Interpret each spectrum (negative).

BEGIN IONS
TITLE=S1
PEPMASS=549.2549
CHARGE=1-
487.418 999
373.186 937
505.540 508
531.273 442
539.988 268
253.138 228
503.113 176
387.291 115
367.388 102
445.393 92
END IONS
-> Tentative composition C25H41O13-. Some main peaks are unassigned, so the spectrum may be mixed. Retention time: 42.9 min. Collision energy 35.

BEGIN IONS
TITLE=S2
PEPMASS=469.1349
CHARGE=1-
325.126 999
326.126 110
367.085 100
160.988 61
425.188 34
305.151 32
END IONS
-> Tentative composition C21H25O12-. A better scan would help confirm this. Some main peaks are unassigned, so the spectrum may be mixed. Retention time: 43.0 min. Collision energy 35.

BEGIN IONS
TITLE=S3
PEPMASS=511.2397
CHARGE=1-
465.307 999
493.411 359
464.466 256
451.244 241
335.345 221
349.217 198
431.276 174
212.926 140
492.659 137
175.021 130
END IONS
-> Tentative composition C22H39O13-. A better scan would help confirm this. Some main peaks are unassigned, so the spectrum may be mixed. Retention time: 43.1 min. Collision energy 35.

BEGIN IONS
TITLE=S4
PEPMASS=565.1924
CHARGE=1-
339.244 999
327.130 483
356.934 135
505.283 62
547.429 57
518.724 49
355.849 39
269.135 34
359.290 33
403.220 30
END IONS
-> The ion is C27H33O13-. A better scan would help confirm this. Some main peaks are unassigned, so the spectrum may be mixed. Retention time: 43.1 min. Collision energy 35.

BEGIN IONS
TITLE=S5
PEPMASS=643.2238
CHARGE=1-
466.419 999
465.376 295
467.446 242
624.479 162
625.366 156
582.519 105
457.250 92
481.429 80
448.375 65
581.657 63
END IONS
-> Tentative composition C29H39O16-. Some main peaks are unassigned, so the spectrum may be mixed. Retention time: 43.1 min. Collision energy 35.

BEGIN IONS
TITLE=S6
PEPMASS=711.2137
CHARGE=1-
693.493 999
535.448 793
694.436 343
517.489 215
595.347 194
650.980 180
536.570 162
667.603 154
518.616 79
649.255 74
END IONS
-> Tentative composition C32H39O18-. Some main peaks are unassigned, so the spectrum may be mixed. Retention time: 43.4 min. Collision energy 35.

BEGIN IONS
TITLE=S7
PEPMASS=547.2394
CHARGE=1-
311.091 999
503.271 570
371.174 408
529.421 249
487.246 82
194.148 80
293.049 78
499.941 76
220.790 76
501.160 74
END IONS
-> The ion is C25H39O13-. A better scan would help confirm this. Some main peaks are unassigned, so the spectrum may be mixed. Retention time: 43.5 min. Collision energy 35.

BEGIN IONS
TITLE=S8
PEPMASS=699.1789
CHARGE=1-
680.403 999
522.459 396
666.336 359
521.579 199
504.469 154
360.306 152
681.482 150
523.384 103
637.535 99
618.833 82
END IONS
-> Tentative composition C30H35O19-. A better scan would help confirm this. Some main peaks are unassigned, so the spectrum may be mixed. Retention time: 43.7 min. Collision energy 35.

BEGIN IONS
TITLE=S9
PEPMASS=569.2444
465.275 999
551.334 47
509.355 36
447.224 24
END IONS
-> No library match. Tentative formulas, best first: C32H36F3N2O2S-, score 0.50. Retention time: 44.1 min. Collision energy 35.

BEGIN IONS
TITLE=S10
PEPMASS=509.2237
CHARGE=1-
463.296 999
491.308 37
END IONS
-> Tentative composition C22H37O13-. A better scan would help confirm this. Some main peaks are unassigned, so the spectrum may be mixed. Retention time: 44.3 min. Collision energy 35.

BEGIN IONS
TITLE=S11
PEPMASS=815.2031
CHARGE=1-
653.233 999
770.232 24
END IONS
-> The ion is C38H39O20-. A better scan would help confirm this. Some main peaks are unassigned, so the spectrum may be mixed. Retention time: 44.5 min. Collision energy 35.

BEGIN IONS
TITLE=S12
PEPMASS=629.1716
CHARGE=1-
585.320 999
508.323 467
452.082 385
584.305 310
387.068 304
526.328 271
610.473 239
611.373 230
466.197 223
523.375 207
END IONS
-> Tentative composition C27H33O17-. Some main peaks are unassigned, so the spectrum may be mixed. Retention time: 44.6 min. Collision energy 35.

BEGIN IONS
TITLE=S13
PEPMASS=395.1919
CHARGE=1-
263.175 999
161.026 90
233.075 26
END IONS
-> Tentative composition C17H31O10-. A better scan would help confirm this. Some main peaks are unassigned, so the spectrum may be mixed. Retention time: 44.6 min. Collision energy 35.

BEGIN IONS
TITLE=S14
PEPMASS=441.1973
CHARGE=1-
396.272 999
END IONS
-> Tentative composition C18H33O12-. Another ion of the same compound would help confirm this. Some main peaks are unassigned, so the spectrum may be mixed. Retention time: 44.6 min. Collision energy 35.

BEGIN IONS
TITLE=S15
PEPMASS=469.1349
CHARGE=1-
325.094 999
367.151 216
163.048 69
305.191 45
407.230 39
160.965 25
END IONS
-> Probably not a sample metabolite as such: nickel adduct ion, NiC16H31N2O10-. (p = 0.51). Retention time: 44.9 min. Collision energy 35.

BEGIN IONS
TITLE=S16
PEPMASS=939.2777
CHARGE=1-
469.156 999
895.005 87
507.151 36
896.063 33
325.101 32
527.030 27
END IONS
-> Tentative composition C42H51O24-. (p = 0.63). Retention time: 45.0 min. Collision energy 35.
Fragment ions: m/z 469.156 C18H29O14-

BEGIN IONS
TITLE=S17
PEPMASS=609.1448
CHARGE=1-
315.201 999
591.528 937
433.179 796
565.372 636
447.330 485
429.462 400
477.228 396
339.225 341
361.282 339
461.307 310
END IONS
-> Tentative composition C27H29O16-. A better scan would help confirm this. Some main peaks are unassigned, so the spectrum may be mixed. Retention time: 45.3 min. Collision energy 35.

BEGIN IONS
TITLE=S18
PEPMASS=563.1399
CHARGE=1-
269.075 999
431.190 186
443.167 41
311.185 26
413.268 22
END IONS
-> The ion is C26H27O14-. A better scan would help confirm this. Some main peaks are unassigned, so the spectrum may be mixed. Retention time: 45.4 min. Collision energy 35.

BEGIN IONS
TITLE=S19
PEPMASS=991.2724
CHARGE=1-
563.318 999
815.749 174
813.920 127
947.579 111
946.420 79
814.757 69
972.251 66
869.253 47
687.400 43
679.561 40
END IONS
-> Ion C45H51O25-, likely [M+CH3COO]- of C43H48O23; structure open. (p = 0.74). Retention time: 45.6 min. Collision energy 35.
Structure candidates, most likely first: COc1cc(C=CC(=O)OCC2OC(OC3C(Oc4c(-c5ccc(O)cc5)oc5cc(OC6OC(C)C(O)C(O)C6O)cc(O)c5c4=O)OC(CO)C(O)C3O)C(O)C(O)C2O)ccc1O as [M+CH3COO]- (in silico) (5%); COc1cc(C=CC(=O)OCC2OC(OC3C(Oc4c(-c5ccc(O)cc5)oc5cc(O)cc(O)c5c4=O)OC(COC4OC(C)C(O)C(O)C4O)C(O)C3O)C(O)C(O)C2O)ccc1O as [M+CH3COO]- (4%); COc1cc(C=CC(=O)OC2C(C)OC(OC3C(Oc4c(-c5ccc(O)c(O)c5)oc5cc(O)cc(O)c5c4=O)OC(COC4OC(C)C(O)C(O)C4O)C(O)C3O)C(O)C2O)ccc1O as [M+CH3COO]- (4%); COc1cc(-c2oc3cc(OC4OC(C)C(O)C(O)C4O)cc(O)c3c(=O)c2OC2OC(CO)C(O)C(O)C2OC2OC(COC(=O)C=Cc3cc(OC)c(O)c(OC)c3)C(O)C(O)C2O)ccc1O as [M-H]- (4%); COc1cc(C=CC(=O)OCC2OC(OC3C(Oc4cc(O)c5c(=O)c(OC6OC(CO)C(O)C(O)C6O)c(-c6ccc(O)cc6)oc5c4)OC(C)C(O)C3O)C(O)C(O)C2O)ccc1O as [M+CH3COO]- (3%); none of these (80%)
Fragment ions: m/z 869.253 C42H45O20-; m/z 563.318 C38H43O4-

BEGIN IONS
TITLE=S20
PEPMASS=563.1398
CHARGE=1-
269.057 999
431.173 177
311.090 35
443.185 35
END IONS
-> The ion is C26H27O14-. A better scan would help confirm this. Some main peaks are unassigned, so the spectrum may be mixed. Retention time: 45.7 min. Collision energy 35.

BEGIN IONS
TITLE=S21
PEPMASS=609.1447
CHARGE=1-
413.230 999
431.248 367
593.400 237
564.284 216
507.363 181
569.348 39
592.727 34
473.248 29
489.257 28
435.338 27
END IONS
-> Tentative composition C27H29O16-. Some main peaks are unassigned, so the spectrum may be mixed. Retention time: 45.7 min. Collision energy 35.

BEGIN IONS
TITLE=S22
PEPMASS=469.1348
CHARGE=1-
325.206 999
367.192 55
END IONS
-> The ion is C21H25O12-. A better scan would help confirm this. Some main peaks are unassigned, so the spectrum may be mixed. Retention time: 46.0 min. Collision energy 35.

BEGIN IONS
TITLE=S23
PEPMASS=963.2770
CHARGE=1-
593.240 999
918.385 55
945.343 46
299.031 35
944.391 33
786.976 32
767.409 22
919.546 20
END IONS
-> Tentative composition C44H51O24-. (p = 0.68). Retention time: 46.2 min. Collision energy 35.
Fragment ions: m/z 593.240 C33H37O10-

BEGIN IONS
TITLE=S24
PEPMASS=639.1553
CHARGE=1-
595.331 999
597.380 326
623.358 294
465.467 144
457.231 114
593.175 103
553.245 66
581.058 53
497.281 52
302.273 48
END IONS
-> Tentative composition C28H31O17-. A better scan would help confirm this. Some main peaks are unassigned, so the spectrum may be mixed. Retention time: 46.2 min. Collision energy 35.

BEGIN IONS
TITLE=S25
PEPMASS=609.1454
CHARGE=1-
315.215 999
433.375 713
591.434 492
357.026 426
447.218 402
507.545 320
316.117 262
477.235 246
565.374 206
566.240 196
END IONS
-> The ion is C27H29O16-. Some main peaks are unassigned, so the spectrum may be mixed. Retention time: 46.3 min. Collision energy 35.

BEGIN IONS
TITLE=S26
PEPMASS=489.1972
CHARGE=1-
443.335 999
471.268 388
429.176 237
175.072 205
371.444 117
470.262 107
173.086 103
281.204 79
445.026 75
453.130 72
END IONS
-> Tentative composition C22H33O12-. Some main peaks are unassigned, so the spectrum may be mixed. Retention time: 46.3 min. Collision energy 35.

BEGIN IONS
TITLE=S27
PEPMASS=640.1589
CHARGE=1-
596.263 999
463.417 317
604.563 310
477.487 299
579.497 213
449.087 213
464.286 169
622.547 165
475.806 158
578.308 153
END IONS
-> Tentative composition C28H31O17-. What was isolated is the M+1 isotope of that ion. Retention time: 46.5 min. Collision energy 35.

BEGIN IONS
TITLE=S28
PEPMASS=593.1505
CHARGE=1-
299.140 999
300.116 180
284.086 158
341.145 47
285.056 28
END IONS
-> Tentative composition C27H29O15-. A better scan would help confirm this. Some main peaks are unassigned, so the spectrum may be mixed. Retention time: 46.6 min. Collision energy 35.

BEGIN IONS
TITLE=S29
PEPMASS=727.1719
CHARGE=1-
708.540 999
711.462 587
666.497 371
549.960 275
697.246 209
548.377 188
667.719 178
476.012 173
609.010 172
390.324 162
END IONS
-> Tentative composition C31H35O20-. Some main peaks are unassigned, so the spectrum may be mixed. Retention time: 46.7 min. Collision energy 35.

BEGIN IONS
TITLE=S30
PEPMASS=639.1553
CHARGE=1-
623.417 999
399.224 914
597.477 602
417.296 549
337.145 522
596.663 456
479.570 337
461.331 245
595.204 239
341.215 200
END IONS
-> Tentative composition C28H31O17-. Another ion of the same compound would help confirm this. Some main peaks are unassigned, so the spectrum may be mixed. Retention time: 46.7 min. Collision energy 35.

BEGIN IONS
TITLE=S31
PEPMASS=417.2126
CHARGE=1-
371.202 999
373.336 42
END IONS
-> Tentative composition C20H33O9-. Retention time: 46.7 min. Collision energy 35.

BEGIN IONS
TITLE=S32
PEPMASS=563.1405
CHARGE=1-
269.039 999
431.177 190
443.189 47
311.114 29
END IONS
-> Ion C26H27O14-, likely [M-H]- of C26H28O14; structure open. A better scan would help confirm this. (p = 0.91). Retention time: 47.0 min. Collision energy 35.

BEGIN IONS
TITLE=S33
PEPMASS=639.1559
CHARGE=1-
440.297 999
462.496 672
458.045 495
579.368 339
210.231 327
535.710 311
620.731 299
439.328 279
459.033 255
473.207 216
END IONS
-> Tentative composition C28H31O17-. Some main peaks are unassigned, so the spectrum may be mixed. Retention time: 47.2 min. Collision energy 35.

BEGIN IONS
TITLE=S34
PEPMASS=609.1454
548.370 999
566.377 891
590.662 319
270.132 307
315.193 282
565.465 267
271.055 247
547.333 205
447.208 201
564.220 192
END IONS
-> The ion is C27H29O16-. Some main peaks are unassigned, so the spectrum may be mixed. Retention time: 47.3 min. Collision energy 35.

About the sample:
Listed for the study as a whole: Petroselinum crispum, blank sample
Instrument: LTQ-FT (Thermo Fisher Scientific)
This injection: organism: Petroselinum crispum; cultivar: Paramount; tissue: shoot; treatment: cultivation shelf grown
Study: LC-MS analysis of parsley
